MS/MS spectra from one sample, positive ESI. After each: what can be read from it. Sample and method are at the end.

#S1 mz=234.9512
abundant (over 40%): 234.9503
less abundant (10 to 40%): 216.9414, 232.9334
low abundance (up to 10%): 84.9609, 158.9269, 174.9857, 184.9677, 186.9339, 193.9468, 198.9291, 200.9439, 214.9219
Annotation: Reads as inorganic or metal-containing ion. This scan alone may not settle the call. Elutes at 227 s.

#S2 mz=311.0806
abundant (over 40%): 156.0765 [C6H10N3O2+ from *Nc1cc(OC)nc(OC)n1]
less abundant (10 to 40%): 92.0499 [C6H6N+ from *c1ccc(N)cc1], 108.0444 [C6H6NO+], 154.0610 [C6H8N3O2+ from *Nc1cc(OC)nc(OC)n1], 156.0111 [C6H6NO2S+ from *S(=O)(=O)c1ccc(N)cc1], 245.1028 [C12H13N4O2+ (H2O2S lost)], 311.0809 [precursor]
low abundance (up to 10%): 93.0549, 109.0473, 110.0597, 120.0555, 125.0582, 127.0499 [C5H7N2O2+ (C7H8N2O2S lost)], 141.0529, 155.0683, 157.0137, 157.0793, 158.0081, 173.0580, 218.0224 [C6H8N3O4S+ from *S(=O)(=O)Nc1cc(OC)nc(OC)n1], 230.0793, 246.1058
Annotation: Likely Sulfadimethoxine, COc1cc(NS(=O)(=O)c2ccc(N)cc2)nc(OC)n1 (C12H14N4O4S, [M+H]+). Class: Benzene and substituted derivatives. Elutes at 229 s.
Ranked candidates for C12H14N4O4S [M+H]+: Sulfadimethoxine, COc1cc(NS(=O)(=O)c2ccc(N)cc2)nc(OC)n1, p=79% | sulphamoprine, COc1cc(OC)nc(NS(=O)(=O)c2ccc(N)cc2)n1, p=9% | Sulfadoxine, COc1ncnc(NS(=O)(=O)c2ccc(N)cc2)c1OC, p=5% | something else, p=7%

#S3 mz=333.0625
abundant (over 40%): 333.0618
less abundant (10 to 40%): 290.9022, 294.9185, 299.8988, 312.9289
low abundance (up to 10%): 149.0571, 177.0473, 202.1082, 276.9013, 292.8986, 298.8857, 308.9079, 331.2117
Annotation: The ion is C12H14N4NaO4S+. This ion alone may not settle the call. Elutes at 231 s.

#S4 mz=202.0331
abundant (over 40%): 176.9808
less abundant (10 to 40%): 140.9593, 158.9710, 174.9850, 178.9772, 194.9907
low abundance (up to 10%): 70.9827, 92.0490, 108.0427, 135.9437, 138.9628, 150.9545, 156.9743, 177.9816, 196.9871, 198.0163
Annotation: Reads as inorganic or metal-containing ion. Elutes at 232 s.

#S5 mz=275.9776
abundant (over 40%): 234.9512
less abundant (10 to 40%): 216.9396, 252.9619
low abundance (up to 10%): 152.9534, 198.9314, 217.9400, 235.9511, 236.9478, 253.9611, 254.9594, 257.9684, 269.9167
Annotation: Reads as inorganic or metal-containing ion. Elutes at 235 s.

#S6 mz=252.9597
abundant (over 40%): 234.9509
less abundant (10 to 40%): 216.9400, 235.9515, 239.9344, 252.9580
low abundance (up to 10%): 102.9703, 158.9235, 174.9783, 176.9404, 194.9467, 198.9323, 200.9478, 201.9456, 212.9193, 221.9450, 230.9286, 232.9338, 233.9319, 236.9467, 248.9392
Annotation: Reads as inorganic or metal-containing ion. Elutes at 236 s.

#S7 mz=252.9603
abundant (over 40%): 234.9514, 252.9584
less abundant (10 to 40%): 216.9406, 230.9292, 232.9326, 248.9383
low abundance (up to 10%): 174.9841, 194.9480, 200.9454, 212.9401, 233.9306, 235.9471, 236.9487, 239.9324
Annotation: Reads as inorganic or metal-containing ion. Elutes at 239 s.

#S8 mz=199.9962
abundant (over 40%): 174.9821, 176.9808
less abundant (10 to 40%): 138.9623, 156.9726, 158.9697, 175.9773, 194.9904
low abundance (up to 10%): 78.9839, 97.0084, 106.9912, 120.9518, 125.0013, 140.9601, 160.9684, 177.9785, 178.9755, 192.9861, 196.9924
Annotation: Reads as inorganic or metal-containing ion. Elutes at 241 s.

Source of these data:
Organism or sample type: Mus musculus
Instrument: impact
Preparation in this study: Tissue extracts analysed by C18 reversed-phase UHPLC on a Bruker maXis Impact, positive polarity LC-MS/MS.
Treatment: Candida colonization
Method: C18 RP-UHPLC positive maXis Impact
Material: uterus
Tags: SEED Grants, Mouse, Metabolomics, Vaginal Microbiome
